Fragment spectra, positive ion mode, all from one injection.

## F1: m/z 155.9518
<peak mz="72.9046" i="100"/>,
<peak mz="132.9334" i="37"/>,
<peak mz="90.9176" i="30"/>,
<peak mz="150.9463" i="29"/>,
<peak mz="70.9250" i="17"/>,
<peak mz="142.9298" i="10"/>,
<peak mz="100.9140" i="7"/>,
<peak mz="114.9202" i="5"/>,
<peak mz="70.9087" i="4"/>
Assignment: Reads as inorganic or metal-containing ion. (p = 0.80). RT = 9.5 min

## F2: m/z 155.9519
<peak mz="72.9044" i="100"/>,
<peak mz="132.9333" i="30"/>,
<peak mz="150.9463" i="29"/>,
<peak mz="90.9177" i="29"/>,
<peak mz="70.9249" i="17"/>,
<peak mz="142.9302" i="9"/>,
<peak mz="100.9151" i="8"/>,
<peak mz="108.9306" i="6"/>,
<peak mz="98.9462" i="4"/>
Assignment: Reads as inorganic or metal-containing ion. (p = 0.80). RT = 9.5 min

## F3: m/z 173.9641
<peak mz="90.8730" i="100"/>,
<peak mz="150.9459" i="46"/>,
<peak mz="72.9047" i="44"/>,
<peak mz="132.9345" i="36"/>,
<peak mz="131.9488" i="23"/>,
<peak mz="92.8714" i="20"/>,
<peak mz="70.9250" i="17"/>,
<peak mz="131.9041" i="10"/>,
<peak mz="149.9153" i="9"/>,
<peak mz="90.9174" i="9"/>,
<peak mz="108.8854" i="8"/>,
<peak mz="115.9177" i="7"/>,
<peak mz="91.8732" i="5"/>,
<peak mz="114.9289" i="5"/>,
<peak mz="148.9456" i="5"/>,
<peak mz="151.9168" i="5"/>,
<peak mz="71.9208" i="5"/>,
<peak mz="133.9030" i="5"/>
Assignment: Reads as inorganic or metal-containing ion. (p = 0.80). RT = 9.5 min

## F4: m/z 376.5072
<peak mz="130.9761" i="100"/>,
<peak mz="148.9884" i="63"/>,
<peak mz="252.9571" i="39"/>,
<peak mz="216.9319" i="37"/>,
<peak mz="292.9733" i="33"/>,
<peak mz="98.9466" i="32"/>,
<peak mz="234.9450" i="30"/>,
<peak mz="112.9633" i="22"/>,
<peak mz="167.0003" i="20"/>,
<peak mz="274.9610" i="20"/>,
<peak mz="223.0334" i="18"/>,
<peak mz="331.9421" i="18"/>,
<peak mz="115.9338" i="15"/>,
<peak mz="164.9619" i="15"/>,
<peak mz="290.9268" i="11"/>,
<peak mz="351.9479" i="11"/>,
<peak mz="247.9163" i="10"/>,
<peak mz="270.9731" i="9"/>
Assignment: Reads as inorganic or metal-containing ion. (p = 0.80). RT = 9.7 min

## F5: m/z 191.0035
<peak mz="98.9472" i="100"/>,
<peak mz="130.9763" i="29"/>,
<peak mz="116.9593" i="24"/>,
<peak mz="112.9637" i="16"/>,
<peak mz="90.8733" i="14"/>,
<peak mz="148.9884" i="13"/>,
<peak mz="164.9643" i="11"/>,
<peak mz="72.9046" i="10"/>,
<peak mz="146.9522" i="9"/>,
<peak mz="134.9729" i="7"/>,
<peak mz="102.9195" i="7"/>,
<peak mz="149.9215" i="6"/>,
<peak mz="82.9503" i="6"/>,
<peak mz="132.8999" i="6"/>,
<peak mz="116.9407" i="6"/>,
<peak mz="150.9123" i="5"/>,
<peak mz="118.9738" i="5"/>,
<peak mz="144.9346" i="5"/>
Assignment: Reads as inorganic or metal-containing ion. (p = 0.80). RT = 9.6 min

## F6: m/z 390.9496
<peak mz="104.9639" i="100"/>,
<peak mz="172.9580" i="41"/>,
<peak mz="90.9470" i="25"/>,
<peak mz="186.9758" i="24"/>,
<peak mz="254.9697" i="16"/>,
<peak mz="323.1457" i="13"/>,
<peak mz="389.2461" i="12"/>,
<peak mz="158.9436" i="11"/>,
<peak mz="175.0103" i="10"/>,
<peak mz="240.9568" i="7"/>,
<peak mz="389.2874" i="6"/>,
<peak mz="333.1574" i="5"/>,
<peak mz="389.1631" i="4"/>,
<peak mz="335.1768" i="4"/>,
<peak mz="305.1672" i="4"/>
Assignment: Reads as inorganic or metal-containing ion. (p = 0.80). RT = 9.1 min

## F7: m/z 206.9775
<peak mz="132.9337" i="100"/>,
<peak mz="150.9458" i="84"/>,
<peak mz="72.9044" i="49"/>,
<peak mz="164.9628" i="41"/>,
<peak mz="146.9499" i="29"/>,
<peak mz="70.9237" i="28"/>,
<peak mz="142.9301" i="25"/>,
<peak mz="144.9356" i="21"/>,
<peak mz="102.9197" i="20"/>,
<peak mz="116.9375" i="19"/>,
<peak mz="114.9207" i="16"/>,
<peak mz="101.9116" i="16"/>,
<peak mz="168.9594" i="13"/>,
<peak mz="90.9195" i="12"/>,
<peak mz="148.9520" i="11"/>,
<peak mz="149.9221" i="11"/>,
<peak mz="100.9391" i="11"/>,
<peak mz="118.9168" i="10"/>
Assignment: Reads as inorganic or metal-containing ion. (p = 0.80). RT = 9.5 min

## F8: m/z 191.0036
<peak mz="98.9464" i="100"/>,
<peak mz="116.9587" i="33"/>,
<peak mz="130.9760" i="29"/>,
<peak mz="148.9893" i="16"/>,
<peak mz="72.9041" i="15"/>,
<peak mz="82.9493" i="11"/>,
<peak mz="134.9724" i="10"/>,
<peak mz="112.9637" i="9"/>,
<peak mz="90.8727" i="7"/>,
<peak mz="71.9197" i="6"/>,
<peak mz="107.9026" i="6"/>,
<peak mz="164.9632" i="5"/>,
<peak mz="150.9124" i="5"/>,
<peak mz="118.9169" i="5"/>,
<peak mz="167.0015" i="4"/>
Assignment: Reads as inorganic or metal-containing ion. (p = 0.80). RT = 9.6 min

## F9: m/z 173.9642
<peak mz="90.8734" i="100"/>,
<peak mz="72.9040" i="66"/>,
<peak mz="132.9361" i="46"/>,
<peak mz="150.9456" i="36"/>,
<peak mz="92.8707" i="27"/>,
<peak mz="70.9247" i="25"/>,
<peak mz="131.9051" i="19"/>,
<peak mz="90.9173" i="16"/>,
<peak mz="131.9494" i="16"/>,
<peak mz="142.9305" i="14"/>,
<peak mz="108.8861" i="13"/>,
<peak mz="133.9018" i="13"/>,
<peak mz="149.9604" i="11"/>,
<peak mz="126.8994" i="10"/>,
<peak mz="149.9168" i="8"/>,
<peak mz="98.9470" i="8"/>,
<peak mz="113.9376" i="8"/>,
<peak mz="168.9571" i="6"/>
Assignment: Reads as inorganic or metal-containing ion. (p = 0.80). RT = 9.5 min

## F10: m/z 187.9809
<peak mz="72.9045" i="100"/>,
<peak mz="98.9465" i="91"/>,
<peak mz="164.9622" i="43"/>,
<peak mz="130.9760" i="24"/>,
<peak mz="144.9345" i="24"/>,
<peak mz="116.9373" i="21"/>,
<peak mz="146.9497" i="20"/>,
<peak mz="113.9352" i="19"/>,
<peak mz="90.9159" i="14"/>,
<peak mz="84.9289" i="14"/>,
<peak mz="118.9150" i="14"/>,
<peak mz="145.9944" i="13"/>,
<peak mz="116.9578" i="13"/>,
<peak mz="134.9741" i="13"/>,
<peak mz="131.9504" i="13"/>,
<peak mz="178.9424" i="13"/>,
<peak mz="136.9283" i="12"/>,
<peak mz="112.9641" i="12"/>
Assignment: Reads as inorganic or metal-containing ion. (p = 0.80). RT = 9.6 min

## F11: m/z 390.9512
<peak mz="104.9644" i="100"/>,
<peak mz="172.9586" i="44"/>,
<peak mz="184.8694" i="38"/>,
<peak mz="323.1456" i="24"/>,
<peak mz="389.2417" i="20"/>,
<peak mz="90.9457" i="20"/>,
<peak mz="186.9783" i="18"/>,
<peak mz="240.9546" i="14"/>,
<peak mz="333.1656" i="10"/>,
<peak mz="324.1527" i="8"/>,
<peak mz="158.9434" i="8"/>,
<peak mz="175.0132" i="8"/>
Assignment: Reads as inorganic or metal-containing ion. (p = 0.80). RT = 9.2 min

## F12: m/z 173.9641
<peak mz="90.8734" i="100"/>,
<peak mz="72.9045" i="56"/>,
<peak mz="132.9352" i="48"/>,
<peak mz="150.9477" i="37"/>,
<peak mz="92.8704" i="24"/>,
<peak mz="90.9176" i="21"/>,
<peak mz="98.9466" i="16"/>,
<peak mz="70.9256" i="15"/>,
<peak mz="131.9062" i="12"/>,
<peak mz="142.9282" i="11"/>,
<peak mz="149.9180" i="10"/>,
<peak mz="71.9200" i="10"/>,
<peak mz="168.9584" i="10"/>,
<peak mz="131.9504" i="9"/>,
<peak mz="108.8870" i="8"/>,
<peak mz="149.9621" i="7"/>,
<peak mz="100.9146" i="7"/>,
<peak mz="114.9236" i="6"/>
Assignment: Reads as inorganic or metal-containing ion. (p = 0.80). RT = 9.6 min

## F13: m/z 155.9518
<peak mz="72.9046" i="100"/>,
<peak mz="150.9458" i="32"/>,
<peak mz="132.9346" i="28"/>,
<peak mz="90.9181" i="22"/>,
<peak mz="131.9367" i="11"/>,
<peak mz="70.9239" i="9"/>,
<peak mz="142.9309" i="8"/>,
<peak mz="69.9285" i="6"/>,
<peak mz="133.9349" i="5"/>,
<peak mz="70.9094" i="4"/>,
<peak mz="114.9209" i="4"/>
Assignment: Reads as inorganic or metal-containing ion. (p = 0.80). RT = 9.5 min

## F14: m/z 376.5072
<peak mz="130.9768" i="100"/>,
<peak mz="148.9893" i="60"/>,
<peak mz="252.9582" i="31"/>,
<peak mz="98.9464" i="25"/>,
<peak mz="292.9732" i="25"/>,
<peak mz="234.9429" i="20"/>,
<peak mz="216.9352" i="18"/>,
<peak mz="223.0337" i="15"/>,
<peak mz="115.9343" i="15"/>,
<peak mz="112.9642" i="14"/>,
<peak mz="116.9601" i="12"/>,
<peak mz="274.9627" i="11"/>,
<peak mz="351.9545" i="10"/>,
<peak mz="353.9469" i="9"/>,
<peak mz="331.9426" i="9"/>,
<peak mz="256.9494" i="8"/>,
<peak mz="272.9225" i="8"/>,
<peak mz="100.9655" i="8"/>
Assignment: Reads as inorganic or metal-containing ion. (p = 0.80). RT = 9.7 min

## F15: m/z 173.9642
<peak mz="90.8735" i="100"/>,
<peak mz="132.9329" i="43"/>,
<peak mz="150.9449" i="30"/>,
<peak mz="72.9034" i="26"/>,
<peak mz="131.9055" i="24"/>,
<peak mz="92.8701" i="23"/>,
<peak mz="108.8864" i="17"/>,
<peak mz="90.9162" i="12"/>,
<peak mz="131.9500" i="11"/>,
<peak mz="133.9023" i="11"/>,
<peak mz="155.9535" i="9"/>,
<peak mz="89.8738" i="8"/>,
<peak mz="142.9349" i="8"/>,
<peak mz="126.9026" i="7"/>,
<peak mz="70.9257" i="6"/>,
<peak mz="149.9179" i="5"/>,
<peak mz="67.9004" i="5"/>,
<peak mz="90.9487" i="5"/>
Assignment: Reads as inorganic or metal-containing ion. (p = 0.80). RT = 9.5 min

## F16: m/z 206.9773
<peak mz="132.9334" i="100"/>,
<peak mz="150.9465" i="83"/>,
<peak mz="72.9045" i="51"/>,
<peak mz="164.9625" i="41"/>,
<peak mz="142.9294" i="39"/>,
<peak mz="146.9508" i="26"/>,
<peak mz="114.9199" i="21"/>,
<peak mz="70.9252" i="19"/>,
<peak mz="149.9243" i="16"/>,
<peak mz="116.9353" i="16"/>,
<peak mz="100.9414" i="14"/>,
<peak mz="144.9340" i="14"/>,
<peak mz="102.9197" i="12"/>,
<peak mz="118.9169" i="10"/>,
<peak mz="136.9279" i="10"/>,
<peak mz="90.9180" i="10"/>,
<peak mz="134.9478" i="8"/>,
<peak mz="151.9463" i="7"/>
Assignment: Reads as inorganic or metal-containing ion. (p = 0.80). RT = 9.6 min

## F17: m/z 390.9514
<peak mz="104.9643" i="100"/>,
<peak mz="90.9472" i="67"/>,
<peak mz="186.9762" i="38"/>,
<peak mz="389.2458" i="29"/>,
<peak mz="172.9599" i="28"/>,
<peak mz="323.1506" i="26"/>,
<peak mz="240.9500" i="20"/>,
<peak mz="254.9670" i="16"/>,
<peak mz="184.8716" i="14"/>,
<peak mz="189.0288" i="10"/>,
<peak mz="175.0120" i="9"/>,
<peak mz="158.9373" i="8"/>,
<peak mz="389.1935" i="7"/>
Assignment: Reads as inorganic or metal-containing ion. (p = 0.80). RT = 9.1 min

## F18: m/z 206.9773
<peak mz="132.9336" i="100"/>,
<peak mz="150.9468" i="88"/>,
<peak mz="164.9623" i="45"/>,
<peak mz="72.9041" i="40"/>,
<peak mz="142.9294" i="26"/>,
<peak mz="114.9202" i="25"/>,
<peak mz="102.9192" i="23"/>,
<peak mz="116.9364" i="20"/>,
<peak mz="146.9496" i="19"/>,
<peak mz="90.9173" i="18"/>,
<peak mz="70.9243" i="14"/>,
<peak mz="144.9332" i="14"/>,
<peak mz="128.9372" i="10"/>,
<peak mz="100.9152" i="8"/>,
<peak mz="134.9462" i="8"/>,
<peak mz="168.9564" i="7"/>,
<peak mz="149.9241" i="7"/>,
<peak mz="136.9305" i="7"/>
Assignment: Reads as inorganic or metal-containing ion. (p = 0.80). RT = 9.6 min

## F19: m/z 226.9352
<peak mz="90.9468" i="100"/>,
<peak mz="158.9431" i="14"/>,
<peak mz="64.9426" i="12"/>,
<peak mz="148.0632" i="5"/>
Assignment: Tentative composition C5HNaO7P+. Possibly formed in the source. Some main peaks are unassigned, so the spectrum may be mixed. RT = 9.2 min

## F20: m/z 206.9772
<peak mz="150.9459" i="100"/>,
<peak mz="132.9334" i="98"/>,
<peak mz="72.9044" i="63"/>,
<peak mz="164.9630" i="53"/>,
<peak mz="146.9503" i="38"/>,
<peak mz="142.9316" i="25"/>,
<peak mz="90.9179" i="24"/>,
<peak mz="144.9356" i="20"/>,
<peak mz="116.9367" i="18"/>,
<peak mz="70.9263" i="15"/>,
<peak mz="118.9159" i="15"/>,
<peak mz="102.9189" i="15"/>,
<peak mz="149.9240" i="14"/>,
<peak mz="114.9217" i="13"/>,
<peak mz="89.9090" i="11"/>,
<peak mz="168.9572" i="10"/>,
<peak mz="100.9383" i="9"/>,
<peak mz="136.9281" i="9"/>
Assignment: Reads as inorganic or metal-containing ion. (p = 0.80). RT = 9.5 min

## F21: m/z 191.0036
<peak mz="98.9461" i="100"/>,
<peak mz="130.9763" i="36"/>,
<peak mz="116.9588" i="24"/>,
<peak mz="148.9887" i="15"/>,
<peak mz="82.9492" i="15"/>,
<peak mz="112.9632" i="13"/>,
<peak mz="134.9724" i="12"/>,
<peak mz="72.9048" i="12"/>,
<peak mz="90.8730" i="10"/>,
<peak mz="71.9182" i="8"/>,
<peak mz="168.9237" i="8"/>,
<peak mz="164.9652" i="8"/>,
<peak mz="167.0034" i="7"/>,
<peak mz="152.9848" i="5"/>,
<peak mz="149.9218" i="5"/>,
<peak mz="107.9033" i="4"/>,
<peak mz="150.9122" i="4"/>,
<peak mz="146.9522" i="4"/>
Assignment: Reads as inorganic or metal-containing ion. (p = 0.80). RT = 9.6 min

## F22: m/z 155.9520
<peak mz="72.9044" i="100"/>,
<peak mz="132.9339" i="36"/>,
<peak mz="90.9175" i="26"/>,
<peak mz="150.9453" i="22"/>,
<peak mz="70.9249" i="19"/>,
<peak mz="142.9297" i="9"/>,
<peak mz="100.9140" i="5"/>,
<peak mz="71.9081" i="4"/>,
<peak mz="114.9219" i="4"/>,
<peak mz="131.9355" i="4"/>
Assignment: Reads as inorganic or metal-containing ion. (p = 0.80). RT = 9.5 min

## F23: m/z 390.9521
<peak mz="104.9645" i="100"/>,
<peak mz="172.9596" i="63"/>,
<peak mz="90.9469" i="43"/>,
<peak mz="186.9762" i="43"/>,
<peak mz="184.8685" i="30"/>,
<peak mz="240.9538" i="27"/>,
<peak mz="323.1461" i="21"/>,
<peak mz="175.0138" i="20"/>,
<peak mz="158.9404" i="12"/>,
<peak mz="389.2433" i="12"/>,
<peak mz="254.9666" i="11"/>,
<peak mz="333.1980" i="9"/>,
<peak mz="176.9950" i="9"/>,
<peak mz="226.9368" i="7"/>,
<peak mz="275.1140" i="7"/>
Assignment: Reads as inorganic or metal-containing ion. (p = 0.80). RT = 9.1 min

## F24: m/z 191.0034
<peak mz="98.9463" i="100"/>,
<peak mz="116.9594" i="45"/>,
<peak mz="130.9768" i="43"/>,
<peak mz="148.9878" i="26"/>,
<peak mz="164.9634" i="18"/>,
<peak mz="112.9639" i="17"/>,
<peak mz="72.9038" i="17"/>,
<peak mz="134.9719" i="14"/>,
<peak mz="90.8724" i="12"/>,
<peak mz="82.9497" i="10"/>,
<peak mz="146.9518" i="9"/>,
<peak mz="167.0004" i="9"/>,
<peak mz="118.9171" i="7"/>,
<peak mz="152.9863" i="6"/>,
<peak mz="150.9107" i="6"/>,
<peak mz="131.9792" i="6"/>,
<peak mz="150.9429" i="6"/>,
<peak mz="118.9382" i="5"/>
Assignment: Reads as inorganic or metal-containing ion. (p = 0.80). RT = 9.6 min

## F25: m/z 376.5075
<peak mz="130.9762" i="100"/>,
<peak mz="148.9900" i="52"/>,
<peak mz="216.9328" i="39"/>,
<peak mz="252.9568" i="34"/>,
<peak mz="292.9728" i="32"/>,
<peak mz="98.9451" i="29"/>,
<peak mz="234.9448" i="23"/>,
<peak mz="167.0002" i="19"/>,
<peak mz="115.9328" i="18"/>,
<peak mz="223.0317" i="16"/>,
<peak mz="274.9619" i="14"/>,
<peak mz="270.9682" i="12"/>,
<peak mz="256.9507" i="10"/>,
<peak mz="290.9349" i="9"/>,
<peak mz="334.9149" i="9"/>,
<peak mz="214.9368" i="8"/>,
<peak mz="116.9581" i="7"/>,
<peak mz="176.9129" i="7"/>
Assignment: Reads as inorganic or metal-containing ion. (p = 0.80). RT = 9.6 min

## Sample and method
Acquired on: impact HD
Preparation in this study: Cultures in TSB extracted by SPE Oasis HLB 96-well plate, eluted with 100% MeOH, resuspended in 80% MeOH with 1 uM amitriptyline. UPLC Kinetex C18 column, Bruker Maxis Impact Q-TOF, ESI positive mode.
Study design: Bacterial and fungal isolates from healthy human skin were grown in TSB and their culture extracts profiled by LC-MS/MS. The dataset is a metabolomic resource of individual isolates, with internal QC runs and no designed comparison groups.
This injection: run type: pooled QC
Data set: Human Skin Microbiome Isolates
